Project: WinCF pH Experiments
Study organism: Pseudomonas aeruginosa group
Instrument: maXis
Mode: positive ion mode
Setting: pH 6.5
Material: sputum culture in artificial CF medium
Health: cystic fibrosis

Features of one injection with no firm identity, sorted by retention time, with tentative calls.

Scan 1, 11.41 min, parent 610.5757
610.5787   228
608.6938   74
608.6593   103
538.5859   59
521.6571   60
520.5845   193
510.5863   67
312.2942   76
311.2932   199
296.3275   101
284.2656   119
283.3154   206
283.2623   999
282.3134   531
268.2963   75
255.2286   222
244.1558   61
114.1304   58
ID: Tentative composition C38H76NO4+.
Chance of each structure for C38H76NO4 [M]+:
bis(2-hexadecanoyloxyethyl)-dimethylazanium, CCCCCCCCCCCCCCCC(=O)OCC[N+](C)(C)CCOC(=O)CCCCCCCCCCCCCCC, p=0.18
none of these, p=0.82
Peak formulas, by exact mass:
282.3134 C19H40N+
283.2623 C18H35O2+
311.2932 C20H39O2+
520.5845 C36H74N+ (loss of C2H2O4)
610.5787 C38H76NO4+ (precursor)

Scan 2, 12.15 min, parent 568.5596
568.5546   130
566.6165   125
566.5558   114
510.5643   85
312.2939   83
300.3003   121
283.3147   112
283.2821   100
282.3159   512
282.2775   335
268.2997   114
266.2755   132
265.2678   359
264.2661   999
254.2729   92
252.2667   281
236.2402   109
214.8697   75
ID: Tentative composition C36H72NO3+. The selected precursor is its M+2 isotope peak.

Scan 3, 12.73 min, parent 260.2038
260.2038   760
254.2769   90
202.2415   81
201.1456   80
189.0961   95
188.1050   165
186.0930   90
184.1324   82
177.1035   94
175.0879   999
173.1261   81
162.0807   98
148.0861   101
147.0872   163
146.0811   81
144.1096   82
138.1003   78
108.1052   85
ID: Formula: undetermined. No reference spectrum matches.
